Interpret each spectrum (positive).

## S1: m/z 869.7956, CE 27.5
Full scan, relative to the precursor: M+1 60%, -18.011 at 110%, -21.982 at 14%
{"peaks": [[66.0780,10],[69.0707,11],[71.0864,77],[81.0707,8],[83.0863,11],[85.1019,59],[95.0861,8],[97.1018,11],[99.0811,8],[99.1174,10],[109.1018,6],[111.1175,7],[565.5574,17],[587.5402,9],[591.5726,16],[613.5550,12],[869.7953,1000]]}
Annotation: Ion formula probably C55H106NaO5+. It comes off at 1453 s.
Peak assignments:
69.0707 = C5H9+
71.0864 = C5H11+
81.0707 = C6H9+
83.0863 = C6H11+
85.1019 = C6H13+
95.0861 = C7H11+
97.1018 = C7H13+
99.0811 = C6H11O+
99.1174 = C7H15+
109.1018 = C8H13+
111.1175 = C8H15+
565.5574 = C37H73O3+
587.5402 = C37H72NaO3+
613.5550 = C39H74NaO3+
869.7953 = C55H106NaO5+ (precursor)

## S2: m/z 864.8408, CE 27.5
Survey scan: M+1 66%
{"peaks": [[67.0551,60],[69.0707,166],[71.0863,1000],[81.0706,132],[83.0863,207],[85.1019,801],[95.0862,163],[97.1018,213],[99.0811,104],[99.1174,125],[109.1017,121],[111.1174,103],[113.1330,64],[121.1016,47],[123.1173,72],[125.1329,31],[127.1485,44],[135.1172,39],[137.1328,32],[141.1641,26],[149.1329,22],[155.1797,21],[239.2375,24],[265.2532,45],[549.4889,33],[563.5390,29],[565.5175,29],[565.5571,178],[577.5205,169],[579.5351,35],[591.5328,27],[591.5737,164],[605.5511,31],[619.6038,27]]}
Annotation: Ion formula probably C55H110NO5+. It comes off at 1452 s.
Peak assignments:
67.0551 = C5H7+
69.0707 = C5H9+
71.0863 = C5H11+
81.0706 = C6H9+
83.0863 = C6H11+
85.1019 = C6H13+
95.0862 = C7H11+
97.1018 = C7H13+
99.0811 = C6H11O+
99.1174 = C7H15+
109.1017 = C8H13+
111.1174 = C8H15+
113.1330 = C8H17+
127.1485 = C9H19+
265.2532 = C18H33O+
565.5571 = C37H73O3+
591.5737 = C39H75O3+

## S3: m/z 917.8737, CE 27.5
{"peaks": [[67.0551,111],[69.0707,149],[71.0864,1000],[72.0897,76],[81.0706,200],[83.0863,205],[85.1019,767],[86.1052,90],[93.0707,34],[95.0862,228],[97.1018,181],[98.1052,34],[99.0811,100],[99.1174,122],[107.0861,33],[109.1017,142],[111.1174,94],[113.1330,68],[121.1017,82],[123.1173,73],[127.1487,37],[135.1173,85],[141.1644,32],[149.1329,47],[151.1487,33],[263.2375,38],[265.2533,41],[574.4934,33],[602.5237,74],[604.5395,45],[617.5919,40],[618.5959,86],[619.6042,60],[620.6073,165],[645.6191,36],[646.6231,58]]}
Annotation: Ion formula probably C59H114NO5+. It comes off at 1451 s.

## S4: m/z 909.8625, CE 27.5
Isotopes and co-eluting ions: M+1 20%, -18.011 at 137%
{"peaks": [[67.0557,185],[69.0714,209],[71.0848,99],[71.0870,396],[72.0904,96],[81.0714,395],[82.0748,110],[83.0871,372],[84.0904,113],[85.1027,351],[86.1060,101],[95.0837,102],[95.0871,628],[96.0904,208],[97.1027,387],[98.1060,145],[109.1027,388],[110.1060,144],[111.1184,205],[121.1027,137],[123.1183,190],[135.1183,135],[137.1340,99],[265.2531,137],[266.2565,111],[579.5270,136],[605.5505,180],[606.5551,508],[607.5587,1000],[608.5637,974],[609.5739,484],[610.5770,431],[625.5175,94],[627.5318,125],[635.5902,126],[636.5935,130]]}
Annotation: Ion formula probably C56H113N2O6+. This ion alone may not settle the call. It comes off at 1452 s.

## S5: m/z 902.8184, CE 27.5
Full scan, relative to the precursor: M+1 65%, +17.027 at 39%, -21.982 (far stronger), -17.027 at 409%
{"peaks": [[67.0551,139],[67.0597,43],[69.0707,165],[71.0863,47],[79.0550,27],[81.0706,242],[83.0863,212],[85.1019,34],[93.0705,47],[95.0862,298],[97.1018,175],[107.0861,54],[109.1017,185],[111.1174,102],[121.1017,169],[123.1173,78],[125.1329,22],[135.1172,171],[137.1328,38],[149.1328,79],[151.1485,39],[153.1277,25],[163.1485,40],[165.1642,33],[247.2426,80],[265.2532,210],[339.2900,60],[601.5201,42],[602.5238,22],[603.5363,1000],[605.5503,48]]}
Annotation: Ion formula probably C55H109NNaO6+. This ion alone may not settle the call. It comes off at 1449 s.
Peak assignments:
67.0551 = C5H7+
69.0707 = C5H9+
71.0863 = C5H11+
81.0706 = C6H9+
83.0863 = C6H11+
93.0705 = C7H9+
95.0862 = C7H11+
97.1018 = C7H13+
107.0861 = C8H11+
109.1017 = C8H13+
111.1174 = C8H15+
247.2426 = C18H31+
265.2532 = C18H33O+
339.2900 = C19H40NaO3+
601.5201 = C37H70NaO4+
603.5363 = C37H72NaO4+
605.5503 = C37H74NaO4+

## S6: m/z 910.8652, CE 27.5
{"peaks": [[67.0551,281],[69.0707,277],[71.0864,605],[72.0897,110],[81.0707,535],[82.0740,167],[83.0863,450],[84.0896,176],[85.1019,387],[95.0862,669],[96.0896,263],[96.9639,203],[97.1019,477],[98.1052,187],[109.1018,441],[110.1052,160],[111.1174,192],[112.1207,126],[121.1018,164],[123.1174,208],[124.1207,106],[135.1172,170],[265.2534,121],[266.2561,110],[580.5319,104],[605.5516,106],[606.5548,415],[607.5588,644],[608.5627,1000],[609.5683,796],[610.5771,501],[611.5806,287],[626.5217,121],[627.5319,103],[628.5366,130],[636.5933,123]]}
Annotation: Low-mass fragments fit 111.1174 C8H15+, 109.1018 C8H13+, 97.1019 C7H13+, 95.0862 C7H11+, 85.1019 C6H13+, 83.0863 C6H11+, 81.0707 C6H9+, 71.0864 C5H11+, 69.0707 C5H9+, 67.0551 C5H7+. It comes off at 1448 s.

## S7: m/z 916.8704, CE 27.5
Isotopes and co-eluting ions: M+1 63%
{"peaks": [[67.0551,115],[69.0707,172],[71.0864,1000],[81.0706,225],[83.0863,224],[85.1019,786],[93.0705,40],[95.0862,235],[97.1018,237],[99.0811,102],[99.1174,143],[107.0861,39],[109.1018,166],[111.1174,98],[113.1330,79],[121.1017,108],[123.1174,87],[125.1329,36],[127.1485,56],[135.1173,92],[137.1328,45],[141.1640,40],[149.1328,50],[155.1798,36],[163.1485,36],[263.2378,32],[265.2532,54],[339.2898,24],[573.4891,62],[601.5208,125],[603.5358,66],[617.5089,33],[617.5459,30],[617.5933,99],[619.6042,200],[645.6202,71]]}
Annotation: Ion formula probably C59H114NO5+. It comes off at 1450 s.
Peak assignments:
67.0551 = C5H7+
69.0707 = C5H9+
71.0864 = C5H11+
81.0706 = C6H9+
83.0863 = C6H11+
85.1019 = C6H13+
93.0705 = C7H9+
95.0862 = C7H11+
97.1018 = C7H13+
99.0811 = C6H11O+
99.1174 = C7H15+
109.1018 = C8H13+
111.1174 = C8H15+
113.1330 = C8H17+
127.1485 = C9H19+
141.1640 = C10H21+
265.2532 = C18H33O+
619.6042 = C41H79O3+
645.6202 = C43H81O3+

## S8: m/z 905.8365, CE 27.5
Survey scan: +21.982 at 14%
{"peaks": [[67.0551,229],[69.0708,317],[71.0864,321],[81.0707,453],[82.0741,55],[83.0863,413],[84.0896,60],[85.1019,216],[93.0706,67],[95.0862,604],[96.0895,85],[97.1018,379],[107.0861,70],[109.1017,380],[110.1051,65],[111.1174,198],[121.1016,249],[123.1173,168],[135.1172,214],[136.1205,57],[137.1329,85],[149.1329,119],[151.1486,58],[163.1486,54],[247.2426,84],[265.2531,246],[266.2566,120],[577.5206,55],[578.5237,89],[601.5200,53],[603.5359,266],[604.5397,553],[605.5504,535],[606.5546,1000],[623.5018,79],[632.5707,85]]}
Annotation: The ion is C57H110NO6+. The selected precursor is its M+1 isotope peak. It comes off at 1450 s.

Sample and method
Species: Homo sapiens
MS platform: Thermo Q Exactive Orbitrap
Clinical group: healthy
Material: adipose tissue
Extract: hexane phase (neutral lipids)
Sample: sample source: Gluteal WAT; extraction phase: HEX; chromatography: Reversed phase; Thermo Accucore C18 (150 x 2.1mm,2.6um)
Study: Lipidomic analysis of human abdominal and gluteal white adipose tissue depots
